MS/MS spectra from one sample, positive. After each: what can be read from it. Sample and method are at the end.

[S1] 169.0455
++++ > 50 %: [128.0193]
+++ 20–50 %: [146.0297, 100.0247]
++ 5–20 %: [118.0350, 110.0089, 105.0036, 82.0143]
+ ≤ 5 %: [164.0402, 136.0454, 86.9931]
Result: Probably not a sample metabolite as such: magnesium adduct ion, MgC5H9N2O3+. Confidence 0.93. It comes off at 0.5 min.

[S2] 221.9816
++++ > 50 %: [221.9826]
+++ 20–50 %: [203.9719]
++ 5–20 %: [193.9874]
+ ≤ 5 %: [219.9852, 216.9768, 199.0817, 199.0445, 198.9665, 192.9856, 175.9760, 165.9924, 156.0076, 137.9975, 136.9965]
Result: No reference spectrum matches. Formula: undetermined. Mass differences fit H2O to 203.9719, CO to 193.9874. It comes off at 0.5 min.

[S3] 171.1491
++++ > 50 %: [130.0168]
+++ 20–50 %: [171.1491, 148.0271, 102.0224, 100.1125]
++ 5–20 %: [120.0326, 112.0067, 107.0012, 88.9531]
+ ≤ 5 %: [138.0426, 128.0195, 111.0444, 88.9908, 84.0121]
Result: The ion is C9H19N2O+. This scan alone may not settle the call. Some main peaks are unassigned, so the spectrum may be mixed. It comes off at 0.5 min.

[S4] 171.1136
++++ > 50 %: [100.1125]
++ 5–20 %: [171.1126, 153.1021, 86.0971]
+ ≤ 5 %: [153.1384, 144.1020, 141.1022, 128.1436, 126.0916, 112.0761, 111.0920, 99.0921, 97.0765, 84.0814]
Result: Ion C8H15N2O2+, likely [M+H]+ of C8H14N2O2; structure open. Confidence 0.82. It comes off at 0.5 min.
Peak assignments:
- 171.1126 C8H15N2O2+ (precursor)
- 153.1021 C8H13N2O+ (loss of H2O)
- 144.1020 C7H14NO2+ (loss of HCN)
- 100.1125 C6H14N+ (loss of C2HNO2)
- 99.0921 C5H11N2+ (loss of C3H4O2)
- 86.0971 C5H12N+ (loss of C3H3NO2)

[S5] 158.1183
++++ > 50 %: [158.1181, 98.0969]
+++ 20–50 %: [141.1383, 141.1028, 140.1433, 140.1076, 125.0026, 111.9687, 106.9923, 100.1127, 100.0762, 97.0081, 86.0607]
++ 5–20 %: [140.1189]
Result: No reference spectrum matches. Formula: undetermined. Mass differences fit H2O to 140.1076, C2H4O2 to 98.0969. Low-mass fragments fit 140.1076 C8H14NO+, 100.1127 C6H14N+, 100.0762 C5H10NO+, 98.0969 C6H12N+, 86.0607 C4H8NO+. It comes off at 0.5 min.

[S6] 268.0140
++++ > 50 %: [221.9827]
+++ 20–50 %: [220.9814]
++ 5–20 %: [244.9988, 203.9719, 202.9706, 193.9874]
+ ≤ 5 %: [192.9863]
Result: Likely inorganic or metal-containing ion. Confidence 0.80. It comes off at 0.5 min.

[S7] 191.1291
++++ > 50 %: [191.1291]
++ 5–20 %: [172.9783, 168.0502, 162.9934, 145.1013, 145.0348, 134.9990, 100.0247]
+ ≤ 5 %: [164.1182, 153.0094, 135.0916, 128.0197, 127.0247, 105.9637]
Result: Ion formula probably C10H15N4+. This spectrum alone may not be enough to confirm it. It comes off at 0.5 min.

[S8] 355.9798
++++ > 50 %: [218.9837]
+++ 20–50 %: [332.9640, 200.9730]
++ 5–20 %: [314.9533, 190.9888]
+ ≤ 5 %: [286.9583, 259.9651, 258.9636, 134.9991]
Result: Likely inorganic or metal-containing ion. Confidence 0.80. It comes off at 0.5 min.

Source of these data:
Source given for the study: environmental samples
MS platform: Q Exactive
Study design: Marine sediment was sampled with XAD resin used for in situ extraction of metabolites, and analysed by LC-MS/MS. Runs include sediment extracts, blanks, process controls and a QC.
Preparation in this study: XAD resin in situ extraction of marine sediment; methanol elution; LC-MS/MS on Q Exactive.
Extract: XAD resin in situ extraction
Material: marine sediment
Study: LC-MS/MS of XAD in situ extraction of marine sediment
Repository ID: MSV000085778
